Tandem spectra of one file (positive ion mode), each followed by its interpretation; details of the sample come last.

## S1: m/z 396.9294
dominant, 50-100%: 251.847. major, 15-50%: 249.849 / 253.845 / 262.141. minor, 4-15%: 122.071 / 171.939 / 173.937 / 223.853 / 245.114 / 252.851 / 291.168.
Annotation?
Likely inorganic or metal-containing ion. Eluted at 6.8 min.

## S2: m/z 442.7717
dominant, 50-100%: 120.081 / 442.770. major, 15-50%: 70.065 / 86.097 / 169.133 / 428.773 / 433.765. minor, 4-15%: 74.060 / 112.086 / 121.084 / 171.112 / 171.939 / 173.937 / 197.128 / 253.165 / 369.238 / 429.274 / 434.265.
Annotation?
Fragments with one fitting formula: 86.097 C5H12N+, 74.060 C3H8NO+, 70.065 C4H8N+. Possible markers: 86.097 (leucine or isoleucine immonium), 70.065 (proline immonium). Formula: undetermined. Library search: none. Eluted at 6.8 min.

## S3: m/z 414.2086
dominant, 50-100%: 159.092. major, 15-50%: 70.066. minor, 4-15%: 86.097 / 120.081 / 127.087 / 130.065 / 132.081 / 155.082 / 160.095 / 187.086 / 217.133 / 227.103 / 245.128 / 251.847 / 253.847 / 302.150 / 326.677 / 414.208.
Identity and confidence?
Fragments with one fitting formula: 132.081 C9H10N+, 120.081 C8H10N+, 86.097 C5H12N+, 70.066 C4H8N+. Possible markers: 70.066 (proline immonium). Formula: undetermined. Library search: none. Eluted at 7.5 min.

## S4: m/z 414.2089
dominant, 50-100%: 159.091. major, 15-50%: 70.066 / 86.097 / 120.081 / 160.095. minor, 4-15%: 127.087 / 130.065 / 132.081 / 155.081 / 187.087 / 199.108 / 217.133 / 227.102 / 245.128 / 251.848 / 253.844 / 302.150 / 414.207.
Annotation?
Fragments with one fitting formula: 120.081 C8H10N+, 86.097 C5H12N+, 70.066 C4H8N+. Possible markers: 120.081 (phenylalanine immonium), 86.097 (leucine or isoleucine immonium), 70.066 (proline immonium). Formula: undetermined. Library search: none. Eluted at 7.6 min.

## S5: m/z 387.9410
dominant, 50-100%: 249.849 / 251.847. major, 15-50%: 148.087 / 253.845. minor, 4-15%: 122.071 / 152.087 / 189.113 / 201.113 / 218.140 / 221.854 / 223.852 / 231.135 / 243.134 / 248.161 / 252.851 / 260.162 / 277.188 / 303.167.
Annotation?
Ion formula probably C11H12Br2N5O+. Much of the strong signal is not assigned to this ion. Eluted at 7.6 min.

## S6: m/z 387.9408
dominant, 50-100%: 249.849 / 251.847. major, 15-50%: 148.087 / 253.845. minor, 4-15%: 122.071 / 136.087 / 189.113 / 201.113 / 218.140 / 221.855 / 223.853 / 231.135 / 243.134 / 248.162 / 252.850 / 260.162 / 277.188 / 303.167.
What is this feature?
Ion formula probably C11H12Br2N5O+. Much of the strong signal is not assigned to this ion. Eluted at 7.6 min.

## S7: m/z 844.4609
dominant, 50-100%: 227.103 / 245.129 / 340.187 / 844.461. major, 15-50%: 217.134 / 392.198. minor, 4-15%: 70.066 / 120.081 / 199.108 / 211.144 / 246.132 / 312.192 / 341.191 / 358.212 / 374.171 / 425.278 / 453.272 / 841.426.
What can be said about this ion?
Fragments with one fitting formula: 120.081 C8H10N+, 70.066 C4H8N+. Possible markers: 70.066 (proline immonium). Formula: undetermined. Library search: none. Eluted at 8.0 min.

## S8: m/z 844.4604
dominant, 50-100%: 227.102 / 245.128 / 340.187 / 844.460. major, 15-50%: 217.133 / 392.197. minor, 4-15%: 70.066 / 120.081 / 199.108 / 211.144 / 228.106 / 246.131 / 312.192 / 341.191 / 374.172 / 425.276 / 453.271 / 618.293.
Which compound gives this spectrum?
Fragments with one fitting formula: 120.081 C8H10N+, 70.066 C4H8N+. Formula: undetermined. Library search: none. Eluted at 8.0 min.

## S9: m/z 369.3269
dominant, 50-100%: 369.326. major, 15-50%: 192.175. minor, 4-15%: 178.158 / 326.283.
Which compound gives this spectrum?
Ion C25H41N2+, likely [M+H]+ of C25H40N2; structure open. Eluted at 8.1 min.
Chance of each structure for C25H40N2 [M+H]+: 1,4-bis(2-adamantyl)-1,4-diazepane, C1CN(C2C3CC4CC(C3)CC2C4)CCN(C2C3CC4CC(C3)CC2C4)C1, p=12%; Haliclonadiamine, C1=CC2C(CC3CCCCC32)NCCCNC2CC3CCCCC3C2C=C1, p=6%; none of these, p=82%
Peaks: 369.326 C25H41N2+ precursor; 326.283 C23H36N+ (loss of C2H5N); 192.175 C13H22N+; 178.158 C12H20N+

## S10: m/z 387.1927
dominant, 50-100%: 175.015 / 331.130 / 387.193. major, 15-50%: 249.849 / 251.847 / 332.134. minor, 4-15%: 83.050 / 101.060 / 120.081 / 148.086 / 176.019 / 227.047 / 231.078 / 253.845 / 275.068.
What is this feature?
Ion formula probably C19H32O6P+. Eluted at 8.4 min.
Chance of each structure for C19H31O6P [M+H]+: CC(C)(C)c1ccc(OP2(=O)OCC(CO)(CO)CO2)c(C(C)(C)C)c1 (in silico), p=18%; none of these, p=82%
Peaks: 387.193 C19H32O6P+ precursor; 331.130 C15H24O6P+ (loss of C4H8); 275.068 C11H16O6P+; 231.078 C10H16O4P+; 227.047 C10H12O4P+; 175.015 C6H8O4P+; 101.060 C5H9O2+; 83.050 C5H7O+

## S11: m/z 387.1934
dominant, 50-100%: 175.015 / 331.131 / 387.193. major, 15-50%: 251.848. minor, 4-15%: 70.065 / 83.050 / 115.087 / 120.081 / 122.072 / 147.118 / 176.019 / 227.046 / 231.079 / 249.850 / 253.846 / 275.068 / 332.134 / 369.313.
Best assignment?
Ion formula probably C21H27N2O5+. This scan alone may not settle the call. Eluted at 8.5 min.
Peaks: 387.193 C21H27N2O5+ precursor; 331.131 C17H19N2O5+ (loss of C4H8); 275.068 C13H11N2O5+; 231.079 C12H11N2O3+; 227.046 C12H7N2O3+; 147.118 C11H15+; 120.081 C8H10N+; 115.087 C5H11N2O+; 83.050 C5H7O+; 70.065 C4H8N+

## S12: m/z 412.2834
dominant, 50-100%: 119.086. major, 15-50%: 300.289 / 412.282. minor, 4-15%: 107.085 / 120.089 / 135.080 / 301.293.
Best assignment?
Formula candidates: C19H43NO6P+ (score 0.38, explains 87%). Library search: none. Eluted at 8.6 min.

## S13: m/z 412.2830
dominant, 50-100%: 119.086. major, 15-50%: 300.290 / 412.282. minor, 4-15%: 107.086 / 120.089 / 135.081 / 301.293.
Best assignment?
Fragments with one fitting formula: 119.086 C9H11+. Formula candidates: C21H38N3O5+ (score 0.12, explains 93%). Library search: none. Eluted at 8.7 min.

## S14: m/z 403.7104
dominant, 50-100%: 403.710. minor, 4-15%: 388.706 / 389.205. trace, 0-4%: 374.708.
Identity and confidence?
Likely inorganic or metal-containing ion. Eluted at 8.7 min.

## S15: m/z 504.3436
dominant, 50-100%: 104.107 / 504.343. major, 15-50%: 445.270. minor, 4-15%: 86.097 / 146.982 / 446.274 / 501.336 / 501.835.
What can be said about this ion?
Tentatively the lipid LPC O-16:0 (C24H52NO6P, [M+Na]+). Eluted at 10.2 min.
Peaks: 504.343 C24H52NNaO6P+ precursor; 445.270 C21H43NaO6P+ (loss of C3H9N); 146.982 C2H5NaO4P+; 104.107 C5H14NO+; 86.097 C5H12N+

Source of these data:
Organism: Axinella (sponge)
Preparation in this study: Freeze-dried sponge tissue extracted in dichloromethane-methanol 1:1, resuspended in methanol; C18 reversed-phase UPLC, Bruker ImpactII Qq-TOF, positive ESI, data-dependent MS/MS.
Extract: dichloromethane-methanol (1:1)
Method: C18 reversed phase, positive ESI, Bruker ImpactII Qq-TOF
Setting: Solomon Islands
Material: frozen sponge tissue
Project: Mass spec data for marine sponges of disparate phylogeny
